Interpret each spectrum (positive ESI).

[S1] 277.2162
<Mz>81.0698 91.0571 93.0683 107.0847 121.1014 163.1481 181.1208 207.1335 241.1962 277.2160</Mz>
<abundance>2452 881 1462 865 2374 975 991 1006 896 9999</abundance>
Composition C18H29O2+; not identified further. Observed at 4.7 min.

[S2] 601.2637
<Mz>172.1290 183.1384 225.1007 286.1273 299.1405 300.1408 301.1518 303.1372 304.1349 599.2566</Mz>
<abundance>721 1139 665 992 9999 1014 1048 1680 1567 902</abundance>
Tentative composition C33H37N4O7+. A better scan would help confirm this. Observed at 4.7 min.
Peaks:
  304.1349 C20H18NO2+
  303.1372 C21H19O2+
  301.1518 C12H21N4O5+
  299.1405 C17H19N2O3+
  183.1384 C11H19O2+

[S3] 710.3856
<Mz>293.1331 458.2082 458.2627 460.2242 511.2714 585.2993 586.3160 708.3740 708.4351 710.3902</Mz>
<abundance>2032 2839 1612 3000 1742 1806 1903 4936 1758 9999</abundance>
Unassigned. Observed at 4.3 min.

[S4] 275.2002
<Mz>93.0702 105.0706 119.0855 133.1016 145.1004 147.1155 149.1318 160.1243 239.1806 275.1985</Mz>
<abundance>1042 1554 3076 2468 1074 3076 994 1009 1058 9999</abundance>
Fragments with one fitting formula: 133.1016 C10H13+, 119.0855 C9H11+, 105.0706 C8H9+, 93.0702 C7H9+. Observed at 4.6 min.

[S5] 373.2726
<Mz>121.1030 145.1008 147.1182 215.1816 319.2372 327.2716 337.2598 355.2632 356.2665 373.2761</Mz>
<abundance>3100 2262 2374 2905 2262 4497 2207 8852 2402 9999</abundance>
Tentative composition C24H37O3+. Observed at 5.0 min.

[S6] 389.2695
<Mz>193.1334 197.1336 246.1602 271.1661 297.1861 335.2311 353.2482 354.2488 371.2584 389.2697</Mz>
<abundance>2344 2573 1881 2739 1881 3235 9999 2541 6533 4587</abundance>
Ion C24H37O4+, likely [M+H]+ of C24H36O4; structure open. Much of the strong signal is not assigned to this ion. Observed at 4.5 min.

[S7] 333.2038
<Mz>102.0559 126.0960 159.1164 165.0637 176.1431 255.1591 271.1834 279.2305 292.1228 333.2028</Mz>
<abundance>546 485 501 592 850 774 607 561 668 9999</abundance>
Tentative composition C18H30NaO4+. Another ion of the same compound would help confirm this. Observed at 4.8 min.

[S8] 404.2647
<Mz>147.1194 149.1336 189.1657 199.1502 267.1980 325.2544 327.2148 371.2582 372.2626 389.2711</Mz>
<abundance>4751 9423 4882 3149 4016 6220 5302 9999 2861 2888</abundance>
Composition C20H38NO7+; not identified further. A better scan would help confirm this. Observed at 5.3 min.

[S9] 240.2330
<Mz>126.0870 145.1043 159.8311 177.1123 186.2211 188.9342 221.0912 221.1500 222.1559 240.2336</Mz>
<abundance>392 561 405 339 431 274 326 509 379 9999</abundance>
Tentative composition C15H30NO+. A better scan would help confirm this. Observed at 4.8 min.

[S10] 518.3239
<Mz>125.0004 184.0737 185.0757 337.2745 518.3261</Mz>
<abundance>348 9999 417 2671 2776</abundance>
Tentatively the lipid LPC 18:3 (C26H48NO7P, [M+H]+). Observed at 5.4 min.
Peaks:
  337.2745 C21H37O3+
  184.0737 C5H15NO4P+

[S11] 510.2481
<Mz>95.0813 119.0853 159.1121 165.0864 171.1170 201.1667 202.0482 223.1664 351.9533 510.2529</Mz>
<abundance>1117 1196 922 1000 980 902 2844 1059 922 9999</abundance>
Fragments with one fitting formula: 171.1170 C13H15+, 119.0853 C9H11+. Observed at 5.3 min.

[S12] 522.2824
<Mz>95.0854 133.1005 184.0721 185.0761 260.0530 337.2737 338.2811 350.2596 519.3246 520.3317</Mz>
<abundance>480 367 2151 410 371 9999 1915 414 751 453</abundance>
Tentatively the lipid LPS 18:2 (C24H44NO9P, [M+H]+). Observed at 5.4 min.
Peaks:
  338.2811 C17H41NO3P+
  337.2737 C21H37O3+
  95.0854 C7H11+

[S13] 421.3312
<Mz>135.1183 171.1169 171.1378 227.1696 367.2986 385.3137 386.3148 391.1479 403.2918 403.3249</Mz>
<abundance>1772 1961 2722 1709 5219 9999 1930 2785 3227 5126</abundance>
Precursor loses 3 H2O to 367.2986. Fragments with one fitting formula: 171.1169 C13H15+. Observed at 5.0 min.

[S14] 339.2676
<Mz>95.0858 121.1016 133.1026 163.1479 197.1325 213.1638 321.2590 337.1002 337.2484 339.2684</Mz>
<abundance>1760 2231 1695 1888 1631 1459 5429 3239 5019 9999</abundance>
Tentative composition C24H35O+. A better scan would help confirm this. Observed at 5.5 min.

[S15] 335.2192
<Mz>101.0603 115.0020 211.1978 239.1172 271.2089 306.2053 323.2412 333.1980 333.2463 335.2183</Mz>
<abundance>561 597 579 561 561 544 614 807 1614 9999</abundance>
Composition C18H32NaO4+; not identified further. Another ion of the same compound would help confirm this. Observed at 4.5 min.

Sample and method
Source: Homo sapiens
Instrument: maXis impact HD
Method: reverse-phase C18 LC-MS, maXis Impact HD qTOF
Material: stool (fecal swab)
Extract: 90% ethanol-water
Study: American Gut Phase 1 - Metabolomics
Repository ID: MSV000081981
